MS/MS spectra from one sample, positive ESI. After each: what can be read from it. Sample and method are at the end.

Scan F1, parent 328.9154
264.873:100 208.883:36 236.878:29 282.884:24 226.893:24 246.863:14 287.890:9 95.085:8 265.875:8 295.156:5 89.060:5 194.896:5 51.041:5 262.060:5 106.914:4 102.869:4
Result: Reads as inorganic or metal-containing ion. Retention time: 0.2 min.

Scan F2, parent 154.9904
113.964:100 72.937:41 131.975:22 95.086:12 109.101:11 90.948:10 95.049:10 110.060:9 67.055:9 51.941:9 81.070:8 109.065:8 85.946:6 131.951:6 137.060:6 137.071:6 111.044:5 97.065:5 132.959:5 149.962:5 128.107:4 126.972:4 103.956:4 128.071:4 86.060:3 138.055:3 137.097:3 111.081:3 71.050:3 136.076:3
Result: Reads as iron adduct ion (FeC4H7N2O+). Retention time: 0.2 min.

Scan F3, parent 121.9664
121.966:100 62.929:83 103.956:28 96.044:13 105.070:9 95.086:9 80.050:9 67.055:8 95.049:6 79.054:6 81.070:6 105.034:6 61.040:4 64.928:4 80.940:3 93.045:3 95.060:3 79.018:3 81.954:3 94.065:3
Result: Losses from the precursor: H2O to 103.956. Retention time: 0.2 min.

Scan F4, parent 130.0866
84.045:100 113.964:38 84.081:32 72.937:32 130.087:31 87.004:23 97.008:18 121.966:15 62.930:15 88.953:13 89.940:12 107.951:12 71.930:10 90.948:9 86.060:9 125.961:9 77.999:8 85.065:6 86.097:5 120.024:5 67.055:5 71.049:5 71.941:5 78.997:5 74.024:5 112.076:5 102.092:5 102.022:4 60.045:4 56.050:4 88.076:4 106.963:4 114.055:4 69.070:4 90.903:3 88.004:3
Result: Likely formula C6H11NO2 ([M+H]+, ion C6H12NO2+). Retention time: 0.2 min.

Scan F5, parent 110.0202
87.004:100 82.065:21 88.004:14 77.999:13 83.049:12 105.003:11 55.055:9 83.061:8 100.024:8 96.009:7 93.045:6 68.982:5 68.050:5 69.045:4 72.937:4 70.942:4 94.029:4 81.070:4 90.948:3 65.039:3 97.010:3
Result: Reads as magnesium adduct ion (MgC2H4N3O+). Retention time: 0.2 min.

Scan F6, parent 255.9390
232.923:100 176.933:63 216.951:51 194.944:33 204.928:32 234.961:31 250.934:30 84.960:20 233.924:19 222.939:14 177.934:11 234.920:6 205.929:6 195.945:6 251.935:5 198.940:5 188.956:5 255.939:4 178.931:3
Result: Reads as inorganic or metal-containing ion. Retention time: 0.2 min.

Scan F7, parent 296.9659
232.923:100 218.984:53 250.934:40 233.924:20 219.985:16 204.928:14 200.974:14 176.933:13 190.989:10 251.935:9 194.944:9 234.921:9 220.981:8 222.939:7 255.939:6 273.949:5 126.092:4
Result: Reads as inorganic or metal-containing ion. Retention time: 0.2 min.

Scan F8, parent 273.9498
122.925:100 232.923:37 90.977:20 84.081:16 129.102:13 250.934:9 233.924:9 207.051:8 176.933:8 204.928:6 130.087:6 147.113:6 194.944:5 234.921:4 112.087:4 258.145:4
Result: Reads as inorganic or metal-containing ion. A better scan would help confirm this. Retention time: 0.2 min.

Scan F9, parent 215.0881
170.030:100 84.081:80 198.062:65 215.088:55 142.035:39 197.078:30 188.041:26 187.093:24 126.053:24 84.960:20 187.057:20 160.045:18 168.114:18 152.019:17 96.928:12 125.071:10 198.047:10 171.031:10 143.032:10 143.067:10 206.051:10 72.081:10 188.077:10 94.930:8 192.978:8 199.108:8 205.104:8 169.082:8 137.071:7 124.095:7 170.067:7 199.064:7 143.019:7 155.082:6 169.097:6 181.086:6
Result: Losses from the precursor: NH3 to 198.062, H2O to 197.078, CO to 187.093, C2H7N to 170.030. Retention time: 0.2 min.

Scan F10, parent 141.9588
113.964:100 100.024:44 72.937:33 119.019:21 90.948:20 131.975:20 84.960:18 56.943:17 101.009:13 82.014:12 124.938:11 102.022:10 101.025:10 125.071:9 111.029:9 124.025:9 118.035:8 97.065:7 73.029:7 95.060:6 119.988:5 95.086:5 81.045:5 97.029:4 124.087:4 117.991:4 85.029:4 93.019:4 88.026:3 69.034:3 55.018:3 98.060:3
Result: Losses from the precursor: CO to 113.964. Retention time: 0.2 min.

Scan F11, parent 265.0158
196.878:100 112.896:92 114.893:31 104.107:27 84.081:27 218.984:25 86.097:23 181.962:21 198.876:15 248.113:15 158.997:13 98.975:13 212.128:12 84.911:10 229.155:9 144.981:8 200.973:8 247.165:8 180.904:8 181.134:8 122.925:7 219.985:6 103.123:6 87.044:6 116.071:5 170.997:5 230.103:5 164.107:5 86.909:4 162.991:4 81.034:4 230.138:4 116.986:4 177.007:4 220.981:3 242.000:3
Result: Unknown. Retention time: 0.2 min.

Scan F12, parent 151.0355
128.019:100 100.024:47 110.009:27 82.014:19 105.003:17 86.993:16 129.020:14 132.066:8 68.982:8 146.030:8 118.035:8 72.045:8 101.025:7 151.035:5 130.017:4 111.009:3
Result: Reads as magnesium adduct ion (MgC5H7N2O2+). Retention time: 0.2 min.

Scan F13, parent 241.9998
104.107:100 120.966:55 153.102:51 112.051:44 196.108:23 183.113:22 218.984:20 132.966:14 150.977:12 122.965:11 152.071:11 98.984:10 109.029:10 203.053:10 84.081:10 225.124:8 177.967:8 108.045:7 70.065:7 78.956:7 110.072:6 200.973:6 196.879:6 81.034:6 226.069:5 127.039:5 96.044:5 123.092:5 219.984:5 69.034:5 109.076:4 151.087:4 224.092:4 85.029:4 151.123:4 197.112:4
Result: Reads as inorganic or metal-containing ion. A better scan would help confirm this. Retention time: 0.2 min.

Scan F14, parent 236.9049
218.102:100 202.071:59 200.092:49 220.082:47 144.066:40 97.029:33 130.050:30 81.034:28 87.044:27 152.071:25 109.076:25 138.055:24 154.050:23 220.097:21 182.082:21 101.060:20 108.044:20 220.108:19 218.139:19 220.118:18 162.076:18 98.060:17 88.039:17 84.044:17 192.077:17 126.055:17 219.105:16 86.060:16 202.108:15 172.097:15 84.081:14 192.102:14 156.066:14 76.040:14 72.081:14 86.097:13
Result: No confident match or formula. Retention time: 0.3 min.

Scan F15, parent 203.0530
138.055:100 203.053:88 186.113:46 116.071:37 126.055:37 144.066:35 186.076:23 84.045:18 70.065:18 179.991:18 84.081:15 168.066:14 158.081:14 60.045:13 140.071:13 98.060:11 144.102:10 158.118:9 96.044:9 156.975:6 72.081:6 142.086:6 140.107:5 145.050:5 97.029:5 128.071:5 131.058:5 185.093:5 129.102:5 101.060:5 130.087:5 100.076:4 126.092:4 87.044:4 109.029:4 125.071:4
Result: Small ions: 138.055 C7H8NO2+, 126.055 C6H8NO2+, 98.060 C5H8NO+, 96.044 C5H6NO+, 84.045 C4H6NO+, 60.045 C2H6NO+. Often a marker: 84.045 (glutamate or glutamine fragment); isomers are possible. Retention time: 0.3 min.

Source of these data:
Sample origin: Homo sapiens
MS platform: Q Exactive
Study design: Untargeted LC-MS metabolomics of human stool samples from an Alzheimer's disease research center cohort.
Sample metadata: material: stool
Data set: U19 Stanford ADRC Samples
Repository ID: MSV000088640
